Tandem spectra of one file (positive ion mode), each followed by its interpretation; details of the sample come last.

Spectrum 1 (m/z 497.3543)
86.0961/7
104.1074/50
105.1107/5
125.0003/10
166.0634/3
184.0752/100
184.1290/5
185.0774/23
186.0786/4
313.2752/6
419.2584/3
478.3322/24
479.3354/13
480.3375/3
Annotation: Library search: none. No formula scored well. Low-mass fragments fit 104.1074 C5H14NO+, 86.0961 C5H12N+. Possible markers: 104.1074 (choline). The spectrum may be mixed. Retention 6.7 min.

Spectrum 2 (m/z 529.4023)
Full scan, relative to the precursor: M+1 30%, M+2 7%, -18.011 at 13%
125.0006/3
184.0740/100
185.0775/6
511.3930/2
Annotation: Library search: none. Formula candidates: C25H58N2O7P+ (92% of fragment height). Retention 6.7 min.

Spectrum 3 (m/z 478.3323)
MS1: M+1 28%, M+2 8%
121.1010/8 C9H13+
163.0160/9 C5H8O4P+
251.0494/10
283.1743/11
310.3119/16 C20H40NO+
313.2761/17 C19H37O3+
339.2907/100 C21H39O3+
340.2930/24
363.1757/9
383.3334/31
419.2547/13 C21H40O6P+ (loss of C3H9N)
420.2630/8
434.2441/11
478.3330/55 C24H49NO6P+ (precursor)
Annotation: Likely formula C24H48NO6P ([M+H]+, ion C24H49NO6P+). Estimated probability 0.76. Retention 6.8 min.

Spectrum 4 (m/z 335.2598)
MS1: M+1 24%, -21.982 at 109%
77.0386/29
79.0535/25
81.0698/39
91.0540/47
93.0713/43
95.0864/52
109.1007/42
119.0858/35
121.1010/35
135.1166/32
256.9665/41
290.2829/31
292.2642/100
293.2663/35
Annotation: The ion is C21H35O3+. Retention 6.6 min.

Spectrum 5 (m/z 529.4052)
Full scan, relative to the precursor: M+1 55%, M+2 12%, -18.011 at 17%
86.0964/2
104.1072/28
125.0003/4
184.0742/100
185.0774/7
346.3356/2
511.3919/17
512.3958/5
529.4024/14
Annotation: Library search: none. Formula candidates: C32H53N2O4+ (82% of fragment height). Neutral losses: H2O to 511.3919. Low-mass fragments fit 104.1072 C5H14NO+. Possible markers: 104.1072 (choline). Retention 6.9 min.

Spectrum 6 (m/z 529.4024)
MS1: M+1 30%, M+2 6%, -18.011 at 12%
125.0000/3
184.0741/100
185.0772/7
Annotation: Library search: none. Formula candidates: C25H58N2O7P+ (93% of fragment height). Retention 6.7 min.

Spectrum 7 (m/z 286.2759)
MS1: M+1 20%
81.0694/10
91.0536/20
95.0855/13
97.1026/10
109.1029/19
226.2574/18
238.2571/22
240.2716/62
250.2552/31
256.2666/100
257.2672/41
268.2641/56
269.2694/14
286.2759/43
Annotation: The ion is C17H36NO2+. This scan alone may not settle the call. Retention 6.7 min.

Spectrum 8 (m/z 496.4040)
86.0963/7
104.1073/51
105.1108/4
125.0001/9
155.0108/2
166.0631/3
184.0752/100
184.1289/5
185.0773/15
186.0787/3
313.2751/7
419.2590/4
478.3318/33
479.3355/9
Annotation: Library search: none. No formula scored well. Low-mass fragments fit 104.1073 C5H14NO+, 86.0963 C5H12N+. Possible markers: 104.1073 (choline). The spectrum may be mixed. Retention 6.7 min.

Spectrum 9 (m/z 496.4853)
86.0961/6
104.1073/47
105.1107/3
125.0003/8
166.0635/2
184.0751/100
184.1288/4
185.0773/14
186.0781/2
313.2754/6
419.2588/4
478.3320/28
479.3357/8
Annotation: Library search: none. No formula scored well. Low-mass fragments fit 104.1073 C5H14NO+, 86.0961 C5H12N+. Possible markers: 104.1073 (choline). The spectrum may be mixed. Retention 6.8 min.

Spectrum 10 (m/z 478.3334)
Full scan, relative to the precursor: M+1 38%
86.0957/5 C5H12N+
104.1069/10 C5H14NO+
125.0003/13 C2H6O4P+
163.0163/18 C5H8O4P+
184.0743/7 C5H15NO4P+
251.0474/9
283.1770/5
307.1102/13
310.3133/28 C20H40NO+
337.2755/5 C21H37O3+
363.1756/13
419.2574/20 C21H40O6P+ (loss of C3H9N)
420.2608/6
478.3317/100 C24H49NO6P+ (precursor)
Annotation: A weak lead: LPC O-16:2, C24H48NO6P, [M+H]+. Estimated probability 0.60. Retention 6.7 min.

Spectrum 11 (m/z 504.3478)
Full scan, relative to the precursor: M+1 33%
98.9858/10
125.0022/15
145.0293/49 C9H5O2+
155.0099/58 C3H8O5P+
177.0554/100 C10H9O3+
181.0269/11 C5H10O5P+
184.0758/18 C12H10NO+
241.1324/10
339.2889/12 C21H39O3+
353.3071/11 C22H41O3+
354.3066/13
421.2732/11 C21H42O6P+ (loss of C5H9N)
445.2688/20
504.3454/88 C26H51NO6P+ (precursor)
Annotation: Probably LPC 18:1, C26H52NO7P, as [M+H-H2O]+. This ion alone may not settle the call. Estimated probability 0.80. Retention 6.9 min.

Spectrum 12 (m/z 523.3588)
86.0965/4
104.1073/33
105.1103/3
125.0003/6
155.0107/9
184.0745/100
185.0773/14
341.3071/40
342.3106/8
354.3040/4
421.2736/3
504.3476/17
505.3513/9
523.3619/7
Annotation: Tentative composition C26H53NO7P+. What was isolated is the M+1 isotope of that ion. Estimated probability 0.65. The spectrum may be mixed. Retention 6.9 min.

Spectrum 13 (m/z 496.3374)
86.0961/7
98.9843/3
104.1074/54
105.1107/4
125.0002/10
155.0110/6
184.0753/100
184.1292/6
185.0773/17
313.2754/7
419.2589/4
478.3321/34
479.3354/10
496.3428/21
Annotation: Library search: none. No formula scored well. Low-mass fragments fit 104.1074 C5H14NO+, 86.0961 C5H12N+. Possible markers: 104.1074 (choline). The spectrum may be mixed. Retention 6.7 min.

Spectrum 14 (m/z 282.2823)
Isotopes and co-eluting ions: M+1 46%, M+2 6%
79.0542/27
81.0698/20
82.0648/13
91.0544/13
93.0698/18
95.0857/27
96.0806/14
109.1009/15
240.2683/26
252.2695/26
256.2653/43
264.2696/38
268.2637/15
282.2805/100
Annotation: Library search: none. No formula scored well. Low-mass fragments fit 82.0648 C5H8N+, 81.0698 C6H9+, 79.0542 C6H7+. Retention 6.7 min.

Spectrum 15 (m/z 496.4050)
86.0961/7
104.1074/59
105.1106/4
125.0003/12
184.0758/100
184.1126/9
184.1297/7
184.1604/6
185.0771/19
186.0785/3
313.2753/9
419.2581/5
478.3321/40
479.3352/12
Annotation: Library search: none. No formula scored well. Low-mass fragments fit 104.1074 C5H14NO+, 86.0961 C5H12N+. Possible markers: 104.1074 (choline). The spectrum may be mixed. Retention 6.7 min.

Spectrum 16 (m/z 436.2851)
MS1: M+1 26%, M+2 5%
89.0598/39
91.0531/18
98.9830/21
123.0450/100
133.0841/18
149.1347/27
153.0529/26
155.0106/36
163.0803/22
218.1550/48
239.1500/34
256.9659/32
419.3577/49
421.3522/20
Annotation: The ion is C21H43NO6P+. This ion alone may not settle the call. Retention 6.8 min.

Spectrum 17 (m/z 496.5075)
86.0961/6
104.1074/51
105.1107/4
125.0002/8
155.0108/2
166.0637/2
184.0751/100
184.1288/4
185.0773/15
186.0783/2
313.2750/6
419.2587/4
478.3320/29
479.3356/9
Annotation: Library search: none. No formula scored well. Low-mass fragments fit 104.1074 C5H14NO+, 86.0961 C5H12N+. Possible markers: 104.1074 (choline). The spectrum may be mixed. Retention 6.7 min.

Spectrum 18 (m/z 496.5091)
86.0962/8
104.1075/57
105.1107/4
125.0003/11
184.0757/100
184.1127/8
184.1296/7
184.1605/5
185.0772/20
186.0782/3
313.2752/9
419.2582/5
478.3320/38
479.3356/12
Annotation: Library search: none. No formula scored well. Low-mass fragments fit 104.1075 C5H14NO+, 86.0962 C5H12N+. Possible markers: 104.1075 (choline). The spectrum may be mixed. Retention 6.7 min.

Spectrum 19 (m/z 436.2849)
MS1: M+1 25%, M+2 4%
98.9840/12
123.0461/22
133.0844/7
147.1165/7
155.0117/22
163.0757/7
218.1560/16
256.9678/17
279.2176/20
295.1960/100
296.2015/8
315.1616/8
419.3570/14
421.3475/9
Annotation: The ion is C21H43NO6P+. This ion alone may not settle the call. Retention 6.8 min.

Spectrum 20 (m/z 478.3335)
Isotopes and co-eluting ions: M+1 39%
86.0959/10 C5H12N+
104.1064/9 C5H14NO+
124.9996/15 C2H6O4P+
163.0153/22 C5H8O4P+
166.0637/7 C5H13NO3P+
181.0278/8
307.1083/10
310.3113/35 C20H40NO+
313.2729/10 C19H37O3+
339.2927/41 C21H39O3+
363.1692/10
419.2573/34 C21H40O6P+ (loss of C3H9N)
434.2382/8
478.3319/100 C24H49NO6P+ (precursor)
Annotation: Likely formula C24H48NO6P ([M+H]+, ion C24H49NO6P+). Estimated probability 0.75. Retention 6.7 min.

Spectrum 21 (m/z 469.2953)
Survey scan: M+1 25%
98.9842/36 H4O4P+
104.1072/6
155.0107/100 C3H8O5P+
156.0139/4
173.0218/8 C3H10O6P+
184.0756/2
190.1272/3
229.0494/5
327.0801/3
353.2324/2
369.1257/3
411.2413/2
Annotation: Probably LPG O-16:1, C22H45O8P, as [M+H]+. Estimated probability 0.88. Retention 6.6 min.

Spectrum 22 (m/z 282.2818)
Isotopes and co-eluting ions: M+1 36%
79.0540/30 C6H7+
81.0703/16 C6H9+
91.0539/19 C7H7+
93.0695/15 C7H9+
95.0858/33 C7H11+
97.1008/12 C7H13+
107.0862/15 C8H11+
109.1012/15 C8H13+
240.2694/23 C16H34N+ (loss of C2H2O)
252.2713/15
256.2656/73 C16H34NO+ (loss of C2H2)
264.2697/20 C18H34N+ (loss of H2O)
268.2642/20 C17H34NO+ (loss of CH2)
282.2812/100 C18H36NO+ (precursor)
Annotation: Likely formula C18H35NO ([M+H]+, ion C18H36NO+). Estimated probability 0.77. Retention 6.8 min.

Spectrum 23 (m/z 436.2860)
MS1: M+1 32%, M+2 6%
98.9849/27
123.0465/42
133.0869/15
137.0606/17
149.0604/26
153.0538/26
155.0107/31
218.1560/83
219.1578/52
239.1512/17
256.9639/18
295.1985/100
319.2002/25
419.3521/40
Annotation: The ion is C21H43NO6P+. This ion alone may not settle the call. Retention 6.8 min.

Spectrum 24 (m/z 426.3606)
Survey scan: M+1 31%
85.0283/47 C4H5O2+
135.1162/5
144.1016/11 C7H14NO2+
149.0959/6 C10H13O+
149.1324/7 C11H17+
163.1495/5 C12H19+
165.0905/4 C10H13O2+
247.2439/5 C18H31+
265.2536/5 C18H33O+
296.2966/11 C19H38NO+
327.0840/5
369.2110/29
370.2142/5
426.3620/100 C25H48NO4+ (precursor)
Annotation: Tentative composition C25H48NO4+. Estimated probability 0.84. Retention 6.7 min.

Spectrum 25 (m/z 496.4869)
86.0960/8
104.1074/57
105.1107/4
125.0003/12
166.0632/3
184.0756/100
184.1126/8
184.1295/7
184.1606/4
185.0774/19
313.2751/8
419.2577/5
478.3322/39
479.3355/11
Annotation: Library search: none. No formula scored well. Low-mass fragments fit 104.1074 C5H14NO+, 86.0960 C5H12N+. Possible markers: 104.1074 (choline). The spectrum may be mixed. Retention 6.7 min.

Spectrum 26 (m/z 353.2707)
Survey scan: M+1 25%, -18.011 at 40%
81.0697/51 C6H9+
91.0541/66 C7H7+
93.0696/100 C7H9+
95.0849/48 C7H11+
107.0861/62 C8H11+
117.0698/55 C9H9+
121.1012/56 C9H13+
131.0869/90 C10H11+
135.1172/54 C10H15+
145.1013/55 C11H13+
149.1333/57 C11H17+
159.1171/50 C12H15+
173.1327/45 C13H17+
261.2224/85 C18H29O+ (loss of C3H8O3)
Annotation: Probably MG 18:3, C21H36O4, as [M+H]+. Estimated probability 0.82. Retention 6.6 min.

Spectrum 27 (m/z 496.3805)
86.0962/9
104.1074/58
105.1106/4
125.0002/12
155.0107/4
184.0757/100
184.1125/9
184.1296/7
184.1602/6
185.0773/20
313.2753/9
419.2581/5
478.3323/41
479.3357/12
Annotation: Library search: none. No formula scored well. Low-mass fragments fit 104.1074 C5H14NO+, 86.0962 C5H12N+. Possible markers: 104.1074 (choline). The spectrum may be mixed. Retention 6.7 min.

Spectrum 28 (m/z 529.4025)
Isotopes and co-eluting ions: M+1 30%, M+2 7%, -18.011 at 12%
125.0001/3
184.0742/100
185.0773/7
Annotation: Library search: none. Formula candidates: C25H58N2O7P+ (100% of fragment height). Retention 6.7 min.

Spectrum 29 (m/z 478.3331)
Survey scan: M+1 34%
86.0974/10 C5H12N+
104.1065/15 C5H14NO+
125.0001/19 C2H6O4P+
163.0156/20 C5H8O4P+
181.0258/14 C5H10O5P+
184.0741/14 C5H15NO4P+
310.3126/36 C20H40NO+
313.2776/23 C22H35N+•
339.2914/94 C21H39O3+
340.2940/23
363.1753/15
383.3325/23
419.2595/30 C21H40O6P+ (loss of C3H9N)
478.3331/100 C24H49NO6P+ (precursor)
Annotation: Likely formula C24H48NO6P ([M+H]+, ion C24H49NO6P+). Estimated probability 0.76. Retention 6.8 min.
